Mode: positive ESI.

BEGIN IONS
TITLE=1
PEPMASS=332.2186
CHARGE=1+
70.0650 9 C4H8N+
72.0806 100 C4H10N+
74.0598 48 C3H8NO+
84.0442 4
86.0962 21 C5H12N+
111.0916 5 C6H11N2+
120.0806 9 C8H10N+
128.1069 38 C7H14NO+
132.1019 11 C6H14NO2+
136.0757 14 C8H10NO+
137.0791 15
138.0812 7
138.0916 7 C8H12NO+
139.0844 4
155.1178 3
173.1286 31 C8H17N2O2+
187.1445 7 C9H19N2O2+
201.1237 11 C9H17N2O3+
215.1396 4
233.1502 16 C10H21N2O4+
END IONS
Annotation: Ion C15H30N3O5+, likely [M+H]+ of C15H29N3O5; structure open. Likely class: Polypeptides. RT = 3.4 min.
Structure candidates for C15H29N3O5 [M+H]+, most likely first: Val-Thr-Leu, CC(C)CC(NC(=O)C(NC(=O)C(N)C(C)C)C(C)O)C(=O)O, p=0.16; Val-Thr-Ile, CCC(C)C(NC(=O)C(NC(=O)C(N)C(C)C)C(C)O)C(=O)O, p=0.06; other, p=0.78

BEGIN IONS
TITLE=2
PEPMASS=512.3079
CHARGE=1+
70.0652 89 C4H8N+
72.0808 12 C4H10N+
86.0964 8 C5H12N+
110.0713 13 C5H8N3+
169.1336 94 C9H17N2O+
178.1342 3
183.1493 32 C10H19N2O+
197.1285 66 C10H17N2O2+
205.1187 6 C8H17N2O4+
211.1442 18 C11H19N2O2+
213.1230 3
223.1555 14 C11H19N4O+
251.1503 16 C12H19N4O2+
284.1613 6 C13H22N3O4+
302.1711 100 C13H24N3O5+
308.1973 4
407.2653 4
512.3019 6
END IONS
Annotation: Ion formula probably C24H42N5O7+. RT = 3.3 min

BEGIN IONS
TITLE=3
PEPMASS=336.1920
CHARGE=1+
70.0649 5 C4H8N+
86.0962 43 C5H12N+
120.0806 100 C8H10N+
189.1236 4 C8H17N2O3+
233.1653 13 C14H21N2O+
END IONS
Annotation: [M+H]+ of C17H25N3O4; a weak lead is Phe-Ile-Gly, CCC(C)C(NC(=O)C(N)Cc1ccccc1)C(=O)NCC(=O)O or something close to it. RT = 3.3 min.
Structure candidates for C17H25N3O4 [M+H]+, most likely first: Phe-Leu-Gly, CC(C)CC(NC(=O)C(N)Cc1ccccc1)C(=O)NCC(=O)O, p=0.11; Phe-Ile-Gly, CCC(C)C(NC(=O)C(N)Cc1ccccc1)C(=O)NCC(=O)O, p=0.10; other, p=0.79

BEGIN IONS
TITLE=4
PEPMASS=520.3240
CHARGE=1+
70.0651 100 C4H8N+
71.0685 6
72.0807 43 C4H10N+
82.9527 5
84.0807 13 C5H10N+
86.0599 18 C4H8NO+
86.0964 25 C5H12N+
98.0596 10 C5H8NO+
110.0714 14 C5H8N3+
112.0872 12 C5H10N3+
115.0866 11 C5H11N2O+
116.0708 11 C5H10NO2+
120.0808 25 C8H10N+
123.0792 9
124.0871 12 C6H10N3+
125.0902 5
126.0547 7 C6H8NO2+
129.1025 16 C6H13N2O+
136.0759 6 C8H10NO+
140.0820 6 C6H10N3O+
143.0826 5
155.0817 6 C7H11N2O2+
157.1090 10 C6H13N4O+
169.1335 13 C9H17N2O+
183.1496 11 C10H19N2O+
187.1441 7 C9H19N2O2+
197.1278 5 C10H17N2O2+
211.1560 46 C10H19N4O+
213.1242 18 C10H17N2O3+
219.1490 6 C13H19N2O+
239.1516 18 C13H21NO3+•
256.1753 7
265.1548 8 C14H21N2O3+
310.1777 29 C17H26O5+•
421.2578 20
520.3260 50 C25H42N7O5+ (precursor)
END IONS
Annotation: Ion formula probably C25H42N7O5+. A better scan would help confirm this. RT = 3.3 min.
Structure candidates for C25H41N7O5 [M+H]+, most likely first: CC(C)C(NC(=O)C(N)CCCN=C(N)N)C(=O)NC(C(=O)NC(Cc1ccccc1)C(=O)O)C(C)C, p=0.26; CCC(=O)C(Cc1ccccc1)NC(=O)C(CO)NC(=O)C(NC(=O)C(N)CCCN=C(N)N)C(C)C, p=0.04; CC(C)C(N)C(=O)NC(CCCNC(=N)N)C(=O)NC(C(=O)NC(Cc1ccccc1)C(=O)O)C(C)C (in silico), p=0.04; other, p=0.66

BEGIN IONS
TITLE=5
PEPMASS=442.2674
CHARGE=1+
70.0651 100 C4H8N+
72.0807 24 C4H10N+
86.0964 13 C5H12N+
115.0867 3
120.0808 23 C8H10N+
127.0866 6 C6H11N2O+
129.1023 10 C6H13N2O+
150.0551 15 C8H8NO2+
152.0707 3
155.0815 17 C7H11N2O2+
167.0818 5 C8H11N2O2+
183.1495 9 C10H19N2O+
184.1083 8 C8H14N3O2+
200.1393 8 C9H18N3O2+
211.1444 4
212.1033 65 C9H14N3O3+
228.1350 3
255.1095 5 C10H15N4O4+
272.1351 3
283.1771 23 C13H23N4O3+
311.1716 13 C14H23N4O4+
325.1870 6 C15H25N4O4+
442.2653 6 C20H36N5O6+ (precursor)
END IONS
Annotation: Ion C20H36N5O6+, likely [M+H]+ of C20H35N5O6; structure open. RT = 3.4 min

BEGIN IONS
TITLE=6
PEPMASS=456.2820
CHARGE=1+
70.0652 100 C4H8N+
72.0809 11 C4H10N+
84.0445 5 C4H6NO+
86.0965 8 C5H12N+
101.0710 3
110.0714 22 C5H8N3+
111.0748 5
115.0867 31 C5H11N2O+
118.0864 5 C5H12NO2+
129.0661 3
129.1024 5 C6H13N2O+
178.1343 3
196.1448 3
197.1288 4 C10H17N2O2+
198.1240 19 C9H16N3O2+
214.1556 3
223.1559 10 C11H19N4O+
224.1588 8
226.1191 76 C10H16N3O3+
251.1506 9 C12H19N4O2+
252.1536 9
325.1873 4 C15H25N4O4+
339.2028 9 C16H27N4O4+
341.2184 4
456.2807 3 C21H38N5O6+ (precursor)
END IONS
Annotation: Ion C21H38N5O6+, likely [M+H]+ of C21H37N5O6; structure open. A better scan would help confirm this. RT = 3.5 min

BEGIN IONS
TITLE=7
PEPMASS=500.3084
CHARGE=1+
70.0651 84 C4H8N+
72.0808 12 C4H10N+
85.0397 3
86.0964 13 C5H12N+
120.0807 20 C8H10N+
136.0757 22 C8H10NO+
146.0600 6 C9H8NO+
169.1336 100 C9H17N2O+
183.1491 4
187.1442 64 C9H19N2O2+
197.1284 50 C10H17N2O2+
201.1233 9 C9H17N2O3+
203.1390 8 C9H19N2O3+
215.1391 35 C10H19N2O3+
223.1079 6 C11H15N2O3+
225.1710 8 C11H21N4O+
233.0922 7 C12H13N2O3+
250.1188 28 C12H16N3O3+
253.1648 3
254.1501 8 C12H20N3O3+
260.1032 3
278.1140 5
280.1659 20 C14H22N3O3+
296.1975 3
298.1763 49 C14H24N3O4+
304.1870 11 C13H26N3O5+
365.2549 4
383.2670 4
393.2494 7 C20H33N4O4+
411.2601 7 C20H35N4O5+
END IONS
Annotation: Ion formula probably C23H42N5O7+. RT = 3.4 min.
Structure candidates for C23H41N5O7 [M+H]+, most likely first: CC(C)CC(NC(=O)C(C)N)C(=O)N1CCCC1C(=O)NC(C(=O)NC(C(=O)O)C(C)O)C(C)C, p=0.04; CCCC(NC(=O)C1CCCN1C(=O)C(NC(=O)C(C)N)C(C)CC)C(=O)NC(C(=O)O)C(C)O (in silico), p=0.03; CCCC(NC(=O)C1CCCN1C(=O)C(C)NC(=O)C(N)C(C)CC)C(=O)NC(C(=O)O)C(C)O (in silico), p=0.03; other, p=0.90

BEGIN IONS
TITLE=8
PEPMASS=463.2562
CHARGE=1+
70.0652 100 C4H8N+
72.0808 22 C4H10N+
86.0964 22 C5H12N+
120.0808 24 C8H10N+
157.1335 13 C8H17N2O+
166.0533 23 C11H6N2+•
166.0866 4
169.1338 12 C9H17N2O+
185.1285 5 C9H17N2O2+
197.1284 5 C10H17N2O2+
201.1237 3
215.1390 5 C10H19N2O3+
217.1337 100 C13H17N2O+
219.1497 13 C13H19N2O+
237.1242 3
245.1287 60 C14H17N2O2+
247.1441 4
279.1377 18
344.1967 14 C19H26N3O3+
463.2550 4 C23H35N4O6+ (precursor)
END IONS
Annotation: Ion C23H35N4O6+, likely [M+H]+ of C23H34N4O6; structure open. Likely class: Polypeptides. A better scan would help confirm this. RT = 3.4 min

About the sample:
Organism or sample type: Burkholderia
Mass spectrometer: Orbitrap ID-X
Method: Orbitrap ID-X LC-MS/MS
Extract: XAD resin
Genotype: empty vector control
Project: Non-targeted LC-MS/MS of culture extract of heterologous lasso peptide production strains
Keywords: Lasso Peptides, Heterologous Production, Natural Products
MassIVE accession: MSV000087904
